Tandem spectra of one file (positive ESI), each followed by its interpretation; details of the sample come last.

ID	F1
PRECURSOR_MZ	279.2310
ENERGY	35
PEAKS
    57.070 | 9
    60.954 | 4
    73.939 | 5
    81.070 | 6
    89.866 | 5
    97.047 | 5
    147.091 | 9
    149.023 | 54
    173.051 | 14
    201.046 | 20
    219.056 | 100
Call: Ion formula C18H31O2+; adduct and structure open. This scan alone may not settle the call. Some main peaks are unassigned, so the spectrum may be mixed. The spectrum may be mixed. RT 150 s.

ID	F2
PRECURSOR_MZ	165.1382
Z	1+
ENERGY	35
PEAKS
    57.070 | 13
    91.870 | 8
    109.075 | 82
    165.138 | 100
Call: Ion C10H17N2+, likely [M+H]+ of C10H16N2; structure open. RT 150 s.
Peaks:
  165.138 C10H17N2+ (precursor)
  109.075 C6H9N2+ loss of C4H8
  57.070 C4H9+ loss of C6H8N2
Structure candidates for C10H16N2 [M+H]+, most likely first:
  2-methyl-N-(pyridin-2-ylmethyl)propan-2-amine, CC(C)(C)NCc1ccccn1 0.12
  N-(pyridin-2-ylmethyl)butan-1-amine, CCCCNCc1ccccn1 0.05
  N-tert-butyl-1-methylpyridin-4-imine, Cn1ccc(=NC(C)(C)C)cc1 0.04
  not listed 0.79

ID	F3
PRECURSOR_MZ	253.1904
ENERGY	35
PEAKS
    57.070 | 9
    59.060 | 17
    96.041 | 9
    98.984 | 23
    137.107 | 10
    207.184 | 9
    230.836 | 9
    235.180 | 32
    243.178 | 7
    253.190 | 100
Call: Best ion formula, uncertain: C14H25N2O2+. RT 151 s.
Peaks:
  253.190 C14H25N2O2+ (precursor)
  235.180 C14H23N2O+ loss of H2O
  207.184 C13H23N2+ loss of CH2O2
  137.107 C8H13N2+ loss of C6H12O2
  59.060 C2H7N2+ loss of C12H18O2
  57.070 C4H9+ loss of C10H16N2O2

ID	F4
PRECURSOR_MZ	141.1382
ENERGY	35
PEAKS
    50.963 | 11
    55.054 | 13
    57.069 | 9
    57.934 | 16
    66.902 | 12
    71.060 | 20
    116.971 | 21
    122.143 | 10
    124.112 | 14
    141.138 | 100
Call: Best ion formula, uncertain: C8H17N2+. RT 155 s.

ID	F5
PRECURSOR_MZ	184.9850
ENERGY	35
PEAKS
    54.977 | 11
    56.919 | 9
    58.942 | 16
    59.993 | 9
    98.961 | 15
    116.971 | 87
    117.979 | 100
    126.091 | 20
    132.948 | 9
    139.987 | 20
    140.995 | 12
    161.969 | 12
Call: Likely inorganic or metal-containing ion. RT 155 s.

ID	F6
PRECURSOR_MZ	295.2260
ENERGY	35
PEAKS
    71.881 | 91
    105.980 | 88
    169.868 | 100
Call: Ion formula C18H31O3+; adduct and structure open. This scan alone may not settle the call. Some main peaks are unassigned, so the spectrum may be mixed. RT 157 s.

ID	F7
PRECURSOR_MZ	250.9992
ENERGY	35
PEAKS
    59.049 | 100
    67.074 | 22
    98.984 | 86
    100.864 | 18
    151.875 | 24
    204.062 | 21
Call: Tentatively Bis-(1-chloro-2-propyl) phosphate, CC(CCl)OP(=O)(O)OC(C)CCl (C6H13Cl2O4P, [M+H]+). The spectrum may be mixed. RT 157 s.
Peaks:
  59.049 C3H7O+ loss of C3H7Cl2O3P
Structure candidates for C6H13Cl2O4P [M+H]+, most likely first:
  Bis-(1-chloro-2-propyl) phosphate, CC(CCl)OP(=O)(O)OC(C)CCl 0.65
  not listed 0.35

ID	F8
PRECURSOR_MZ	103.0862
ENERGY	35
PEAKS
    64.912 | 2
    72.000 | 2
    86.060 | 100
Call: Ion C4H11N2O+, likely [M+H]+ of C4H10N2O; structure open. RT 159 s.
Peaks:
  86.060 C4H8NO+ loss of NH3
Structure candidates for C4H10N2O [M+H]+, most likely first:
  N-(2-Aminoethyl)acetamide, CC(=O)NCCN 0.37
  Gabamide, NCCCC(N)=O 0.12
  not listed 0.51

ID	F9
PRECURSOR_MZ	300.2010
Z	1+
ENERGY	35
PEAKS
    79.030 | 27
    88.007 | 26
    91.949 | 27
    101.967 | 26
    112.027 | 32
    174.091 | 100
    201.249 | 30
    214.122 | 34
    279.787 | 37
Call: Ion formula C12H30NO7+; adduct and structure open. This scan alone may not settle the call. Some main peaks are unassigned, so the spectrum may be mixed. RT 161 s.

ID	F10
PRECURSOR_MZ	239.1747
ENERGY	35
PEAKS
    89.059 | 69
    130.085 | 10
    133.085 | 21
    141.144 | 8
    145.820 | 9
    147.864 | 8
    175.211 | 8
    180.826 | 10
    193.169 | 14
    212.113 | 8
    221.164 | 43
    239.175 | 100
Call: Losses from the precursor: H2O to 221.164. The spectrum may be mixed. RT 163 s.

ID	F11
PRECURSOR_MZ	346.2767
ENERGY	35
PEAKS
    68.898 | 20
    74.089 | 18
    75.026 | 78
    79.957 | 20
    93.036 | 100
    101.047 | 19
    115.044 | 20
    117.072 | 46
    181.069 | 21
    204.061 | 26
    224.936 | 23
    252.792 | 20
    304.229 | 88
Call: Losses from the precursor: C3H6 to 304.229. Formula candidates: C19H40NO2S+, score 0.09. RT 164 s.

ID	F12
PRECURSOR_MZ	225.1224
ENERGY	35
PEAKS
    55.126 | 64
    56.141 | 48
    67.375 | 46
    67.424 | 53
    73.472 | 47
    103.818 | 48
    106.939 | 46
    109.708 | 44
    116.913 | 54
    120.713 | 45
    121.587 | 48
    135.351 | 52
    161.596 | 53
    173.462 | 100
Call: Ion formula C11H17N2O3+; adduct and structure open. This scan alone may not settle the call. Some main peaks are unassigned, so the spectrum may be mixed. The spectrum may be mixed. RT 167 s.

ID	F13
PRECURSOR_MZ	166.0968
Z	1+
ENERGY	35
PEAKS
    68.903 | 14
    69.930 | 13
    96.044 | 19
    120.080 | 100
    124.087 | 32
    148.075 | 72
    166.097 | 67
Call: Ion formula C8H12N3O+; adduct and structure open. This scan alone may not settle the call. The spectrum may be mixed. RT 168 s.

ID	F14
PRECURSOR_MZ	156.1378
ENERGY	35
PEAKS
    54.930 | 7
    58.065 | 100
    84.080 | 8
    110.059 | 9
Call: Ion C9H18NO+, likely [M+H]+ of C9H17NO; structure open. RT 169 s.
Peaks:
  84.080 C5H10N+ loss of C4H8O
  58.065 C3H8N+ loss of C6H10O
Structure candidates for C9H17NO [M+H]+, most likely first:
  Triacetonamine, CC1(C)CC(=O)CC(C)(C)N1 0.34
  not listed 0.66

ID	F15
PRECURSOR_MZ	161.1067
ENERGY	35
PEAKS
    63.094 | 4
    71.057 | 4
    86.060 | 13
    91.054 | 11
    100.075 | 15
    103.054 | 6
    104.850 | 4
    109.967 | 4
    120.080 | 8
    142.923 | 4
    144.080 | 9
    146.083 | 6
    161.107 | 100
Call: Ion formula C10H13N2+; adduct and structure open. This scan alone may not settle the call. RT 170 s.

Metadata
Organism or sample type: Homo sapiens
Acquired on: Obitrap ID-X Tribrid
Sample metadata: decomposition stage: Skeletonised; clinical group: deceased body donor; material: tibial bone; time: 219 days post-mortem; method: HILIC, positive ESI, metabolomics
Data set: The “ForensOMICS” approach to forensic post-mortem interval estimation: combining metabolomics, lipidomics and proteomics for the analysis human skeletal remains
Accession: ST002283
